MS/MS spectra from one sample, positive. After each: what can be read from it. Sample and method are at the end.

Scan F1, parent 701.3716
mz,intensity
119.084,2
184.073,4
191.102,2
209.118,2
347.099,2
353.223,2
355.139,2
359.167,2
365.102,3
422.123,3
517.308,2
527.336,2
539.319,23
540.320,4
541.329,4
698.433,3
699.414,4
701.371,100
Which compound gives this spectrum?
Losses from the precursor: C6H10O5 to 539.319. It comes off at 314 s.

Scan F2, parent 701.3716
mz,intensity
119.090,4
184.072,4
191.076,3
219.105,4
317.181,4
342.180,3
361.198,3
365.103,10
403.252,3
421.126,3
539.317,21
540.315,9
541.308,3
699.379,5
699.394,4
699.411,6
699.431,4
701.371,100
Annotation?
Losses from the precursor: C6H10O5 to 539.317. It comes off at 315 s.

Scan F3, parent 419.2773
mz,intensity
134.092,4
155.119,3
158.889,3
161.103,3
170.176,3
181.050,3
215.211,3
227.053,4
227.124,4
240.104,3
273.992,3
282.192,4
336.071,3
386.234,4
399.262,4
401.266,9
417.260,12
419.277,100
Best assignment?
Ion formula probably C25H39O5+. This scan alone may not settle the call. It comes off at 316 s.

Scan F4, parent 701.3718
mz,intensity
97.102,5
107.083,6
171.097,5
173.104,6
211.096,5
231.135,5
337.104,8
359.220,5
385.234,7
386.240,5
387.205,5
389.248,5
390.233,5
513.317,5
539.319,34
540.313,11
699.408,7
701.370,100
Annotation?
Losses from the precursor: C6H10O5 to 539.319. By mass alone: 97.102 C7H13+. It comes off at 321 s.

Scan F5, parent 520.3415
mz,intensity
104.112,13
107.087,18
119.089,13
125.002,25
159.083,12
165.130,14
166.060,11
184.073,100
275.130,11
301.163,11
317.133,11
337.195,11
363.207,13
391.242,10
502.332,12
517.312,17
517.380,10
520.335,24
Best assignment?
Ion formula C26H51NO7P+; adduct and structure open. This scan alone may not settle the call. It comes off at 322 s.

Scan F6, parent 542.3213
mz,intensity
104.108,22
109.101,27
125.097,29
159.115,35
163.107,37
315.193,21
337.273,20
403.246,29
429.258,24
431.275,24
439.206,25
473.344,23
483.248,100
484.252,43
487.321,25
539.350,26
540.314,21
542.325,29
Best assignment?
A weak lead: LPC 18:2, C26H50NO7P, [M+Na]+. This scan alone may not settle the call. It comes off at 325 s.
Peaks:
  m/z 104.108 C5H14NO+
  m/z 109.101 C8H13+
  m/z 125.097 C8H13O+
  m/z 483.248 C23H41NaO7P+
  m/z 542.325 precursor

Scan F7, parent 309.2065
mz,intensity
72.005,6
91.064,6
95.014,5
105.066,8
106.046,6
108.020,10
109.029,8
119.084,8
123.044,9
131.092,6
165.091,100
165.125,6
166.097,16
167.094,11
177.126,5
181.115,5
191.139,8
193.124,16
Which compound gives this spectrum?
Ion C18H29O4+, likely [M+H]+ of C18H28O4; structure open. It comes off at 336 s.
Peaks:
  m/z 95.014 C5H3O2+
  m/z 108.020 C6H4O2+•
  m/z 123.044 C7H7O2+
  m/z 165.091 C10H13O2+

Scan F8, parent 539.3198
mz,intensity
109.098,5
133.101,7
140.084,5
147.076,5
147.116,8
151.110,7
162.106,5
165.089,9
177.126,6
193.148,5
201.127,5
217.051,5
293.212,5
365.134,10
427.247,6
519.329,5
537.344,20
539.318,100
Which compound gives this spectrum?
By mass alone: 147.116 C11H15+, 147.076 C5H11N2O3+, 133.101 C10H13+. It comes off at 344 s.

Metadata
Source given for the study: Homo sapiens
Instrument: maXis
Study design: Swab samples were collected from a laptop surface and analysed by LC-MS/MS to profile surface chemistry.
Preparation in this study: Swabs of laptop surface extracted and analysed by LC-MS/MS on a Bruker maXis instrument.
Material: laptop surface swab
Setting: laptop surface
Project: laptop v3
MassIVE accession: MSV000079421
